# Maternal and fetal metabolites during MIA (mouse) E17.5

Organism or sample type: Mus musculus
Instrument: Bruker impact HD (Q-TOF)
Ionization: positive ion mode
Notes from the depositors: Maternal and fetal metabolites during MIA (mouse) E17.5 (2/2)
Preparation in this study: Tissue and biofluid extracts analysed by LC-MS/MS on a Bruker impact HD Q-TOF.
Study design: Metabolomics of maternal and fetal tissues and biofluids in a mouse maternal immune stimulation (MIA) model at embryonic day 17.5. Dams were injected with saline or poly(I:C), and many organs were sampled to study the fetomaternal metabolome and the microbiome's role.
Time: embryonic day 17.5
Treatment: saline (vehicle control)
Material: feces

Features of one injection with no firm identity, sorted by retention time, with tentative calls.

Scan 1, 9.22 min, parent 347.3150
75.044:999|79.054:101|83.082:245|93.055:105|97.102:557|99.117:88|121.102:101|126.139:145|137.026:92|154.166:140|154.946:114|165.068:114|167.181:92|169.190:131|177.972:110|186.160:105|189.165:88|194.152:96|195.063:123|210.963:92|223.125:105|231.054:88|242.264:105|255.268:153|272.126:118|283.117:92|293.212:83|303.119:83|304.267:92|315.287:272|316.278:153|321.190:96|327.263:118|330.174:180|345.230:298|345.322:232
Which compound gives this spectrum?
Ion formula probably C20H43O4+.

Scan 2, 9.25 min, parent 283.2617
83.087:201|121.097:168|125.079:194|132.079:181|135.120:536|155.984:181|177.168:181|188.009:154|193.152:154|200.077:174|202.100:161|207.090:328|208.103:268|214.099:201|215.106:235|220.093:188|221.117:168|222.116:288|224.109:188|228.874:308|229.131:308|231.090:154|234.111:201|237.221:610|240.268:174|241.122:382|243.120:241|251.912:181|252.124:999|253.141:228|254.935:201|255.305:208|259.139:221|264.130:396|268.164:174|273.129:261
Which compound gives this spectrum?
Composition C18H35O2+; not identified further. A better scan would help confirm this. Much of the strong signal is not assigned to this ion.

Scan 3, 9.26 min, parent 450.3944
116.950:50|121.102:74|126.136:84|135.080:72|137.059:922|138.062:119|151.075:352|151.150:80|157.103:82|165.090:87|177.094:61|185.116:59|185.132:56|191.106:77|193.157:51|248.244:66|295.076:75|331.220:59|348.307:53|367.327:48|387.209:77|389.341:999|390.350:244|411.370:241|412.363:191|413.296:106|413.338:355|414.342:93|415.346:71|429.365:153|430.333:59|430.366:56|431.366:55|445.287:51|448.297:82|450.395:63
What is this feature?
Ion formula probably C28H52NO3+.
Peak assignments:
  135.080 = C9H11O+
  137.059 = C8H9O2+
  151.075 = C9H11O2+
  165.090 = C10H13O2+
  185.116 = C10H17O3+
  185.132 = C14H17+
  191.106 = C12H15O2+
  193.157 = C13H21O+
  389.341 = C26H45O2+ loss of C2H7NO
  390.350 = C26H46O2+•
  450.395 = precursor

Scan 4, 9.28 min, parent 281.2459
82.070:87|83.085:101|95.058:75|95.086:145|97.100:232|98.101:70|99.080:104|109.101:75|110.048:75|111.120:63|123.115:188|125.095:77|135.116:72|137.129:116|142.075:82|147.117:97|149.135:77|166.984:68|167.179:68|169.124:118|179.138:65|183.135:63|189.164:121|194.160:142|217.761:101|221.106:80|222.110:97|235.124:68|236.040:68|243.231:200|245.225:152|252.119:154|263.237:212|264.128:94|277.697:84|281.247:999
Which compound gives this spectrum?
Composition C18H33O2+; not identified further.

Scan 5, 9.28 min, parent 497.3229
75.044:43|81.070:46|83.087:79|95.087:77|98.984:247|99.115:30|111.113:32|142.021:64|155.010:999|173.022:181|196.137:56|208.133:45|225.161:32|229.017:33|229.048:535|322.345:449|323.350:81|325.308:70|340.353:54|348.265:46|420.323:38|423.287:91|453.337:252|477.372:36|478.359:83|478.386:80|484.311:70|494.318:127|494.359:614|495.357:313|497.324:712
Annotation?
Ion formula probably C24H50O8P+. A better scan would help confirm this.

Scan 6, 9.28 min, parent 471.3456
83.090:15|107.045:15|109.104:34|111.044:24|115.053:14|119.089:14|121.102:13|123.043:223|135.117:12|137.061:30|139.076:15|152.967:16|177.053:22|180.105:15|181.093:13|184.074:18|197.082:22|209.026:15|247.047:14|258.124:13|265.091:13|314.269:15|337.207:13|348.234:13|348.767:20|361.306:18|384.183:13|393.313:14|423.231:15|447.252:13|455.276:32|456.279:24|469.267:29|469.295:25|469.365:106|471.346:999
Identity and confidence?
Composition C30H47O4+; not identified further.

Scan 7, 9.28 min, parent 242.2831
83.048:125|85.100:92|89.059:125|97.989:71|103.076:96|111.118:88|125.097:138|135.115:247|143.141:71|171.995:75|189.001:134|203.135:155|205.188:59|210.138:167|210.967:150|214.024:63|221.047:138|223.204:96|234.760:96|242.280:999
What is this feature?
Fragments with one fitting formula: 85.100 C6H13+. Formula: undetermined. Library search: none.

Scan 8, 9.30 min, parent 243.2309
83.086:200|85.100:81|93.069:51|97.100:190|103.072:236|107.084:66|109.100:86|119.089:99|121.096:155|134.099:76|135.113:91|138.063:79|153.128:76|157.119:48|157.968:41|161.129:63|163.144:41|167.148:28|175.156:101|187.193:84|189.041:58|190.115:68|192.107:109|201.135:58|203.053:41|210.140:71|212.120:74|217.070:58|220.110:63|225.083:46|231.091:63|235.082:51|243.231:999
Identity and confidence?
Ion formula probably C15H31O2+.

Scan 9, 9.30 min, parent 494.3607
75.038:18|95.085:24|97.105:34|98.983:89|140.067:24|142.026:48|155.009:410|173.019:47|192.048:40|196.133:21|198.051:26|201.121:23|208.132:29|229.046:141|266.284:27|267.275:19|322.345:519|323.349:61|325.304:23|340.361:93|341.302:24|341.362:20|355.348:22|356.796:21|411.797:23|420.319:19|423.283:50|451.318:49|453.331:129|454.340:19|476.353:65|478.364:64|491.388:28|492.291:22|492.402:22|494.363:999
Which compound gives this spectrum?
Candidate ion formulas, none certain: C25H53NO6P+ (72% of fragment height). Top candidate: [M+H]+ of C25H52NO6P. Assuming C25H53NO6P+: main product ions: 453.331 C23H50O6P+, 451.318 C23H48O6P+, 423.283 C21H44O6P+, 341.302 C21H41O3+, 322.345 C22H44N+, 266.284 C18H36N+, 208.132 C12H18NO2+, 198.051 C5H13NO5P+, 196.133 C11H18NO2+, 173.019 C3H10O6P+, 155.009 C3H8O5P+, 142.026 C2H9NO4P+, 98.983 H4O4P+, 95.085 C7H11+. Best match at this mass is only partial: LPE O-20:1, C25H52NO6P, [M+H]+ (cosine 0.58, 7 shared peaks). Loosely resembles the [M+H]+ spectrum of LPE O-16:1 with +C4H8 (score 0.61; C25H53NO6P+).

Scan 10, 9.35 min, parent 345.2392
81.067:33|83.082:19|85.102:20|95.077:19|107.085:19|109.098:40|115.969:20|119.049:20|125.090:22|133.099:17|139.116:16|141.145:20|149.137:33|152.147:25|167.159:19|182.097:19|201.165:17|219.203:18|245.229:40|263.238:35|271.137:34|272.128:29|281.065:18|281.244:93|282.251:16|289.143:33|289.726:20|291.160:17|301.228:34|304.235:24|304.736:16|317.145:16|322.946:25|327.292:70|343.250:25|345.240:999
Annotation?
Ion formula probably C20H34NaO3+.

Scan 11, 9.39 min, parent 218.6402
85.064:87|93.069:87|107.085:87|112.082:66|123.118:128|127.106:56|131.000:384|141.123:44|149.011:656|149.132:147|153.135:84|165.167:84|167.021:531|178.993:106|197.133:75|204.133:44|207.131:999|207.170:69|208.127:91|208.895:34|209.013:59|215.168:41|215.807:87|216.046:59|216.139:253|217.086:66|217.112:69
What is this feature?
Formula: undetermined. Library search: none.

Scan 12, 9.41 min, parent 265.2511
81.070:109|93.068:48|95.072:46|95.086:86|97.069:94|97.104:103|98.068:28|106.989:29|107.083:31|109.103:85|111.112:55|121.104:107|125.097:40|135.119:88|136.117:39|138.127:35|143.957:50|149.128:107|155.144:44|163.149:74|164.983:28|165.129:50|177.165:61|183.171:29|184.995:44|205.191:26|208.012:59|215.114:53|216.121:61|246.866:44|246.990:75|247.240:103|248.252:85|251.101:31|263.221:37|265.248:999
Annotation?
Losses from the precursor: H2O to 247.240. Fragments with one fitting formula: 95.086 C7H11+, 81.070 C6H9+. Formula: undetermined. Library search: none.

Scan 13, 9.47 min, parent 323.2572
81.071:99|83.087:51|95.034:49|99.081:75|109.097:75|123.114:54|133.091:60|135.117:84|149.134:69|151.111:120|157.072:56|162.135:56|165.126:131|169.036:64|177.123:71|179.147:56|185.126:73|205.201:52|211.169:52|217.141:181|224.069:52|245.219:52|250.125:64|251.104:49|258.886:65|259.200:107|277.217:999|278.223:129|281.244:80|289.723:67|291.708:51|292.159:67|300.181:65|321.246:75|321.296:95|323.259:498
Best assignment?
Composition C20H35O3+; not identified further. A better scan would help confirm this.

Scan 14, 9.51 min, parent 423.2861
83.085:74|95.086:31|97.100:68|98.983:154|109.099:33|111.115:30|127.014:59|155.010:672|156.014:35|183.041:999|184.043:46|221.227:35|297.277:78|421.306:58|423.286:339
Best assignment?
Candidate ion formulas, none certain: C21H44O6P+ (79% of fragment height); C26H40NaO3+ (81% of fragment height). Top candidate: [M+H]+ of C21H43O6P. Assuming C21H44O6P+: fragment formulas: 297.277 C19H37O2+, 183.041 C5H12O5P+, 155.010 C3H8O5P+, 127.014 C2H8O4P+, 98.983 H4O4P+, 97.100 C7H13+, 83.085 C6H11+. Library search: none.

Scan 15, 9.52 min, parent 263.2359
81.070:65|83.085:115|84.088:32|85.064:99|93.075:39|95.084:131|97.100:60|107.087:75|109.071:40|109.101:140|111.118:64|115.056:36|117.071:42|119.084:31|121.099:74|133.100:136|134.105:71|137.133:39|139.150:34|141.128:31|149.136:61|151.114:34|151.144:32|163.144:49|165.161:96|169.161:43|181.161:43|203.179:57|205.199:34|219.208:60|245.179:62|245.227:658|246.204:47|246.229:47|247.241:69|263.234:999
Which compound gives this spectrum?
Composition C18H31O+; not identified further. A better scan would help confirm this.

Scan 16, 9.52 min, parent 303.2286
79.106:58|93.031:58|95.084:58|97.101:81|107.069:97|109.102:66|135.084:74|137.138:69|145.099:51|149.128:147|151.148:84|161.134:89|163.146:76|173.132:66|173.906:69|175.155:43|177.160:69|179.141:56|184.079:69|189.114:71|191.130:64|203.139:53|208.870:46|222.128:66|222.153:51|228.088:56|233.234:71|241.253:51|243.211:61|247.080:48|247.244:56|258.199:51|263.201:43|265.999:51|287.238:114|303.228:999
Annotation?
Ion formula probably C18H32NaO2+. A better scan would help confirm this.
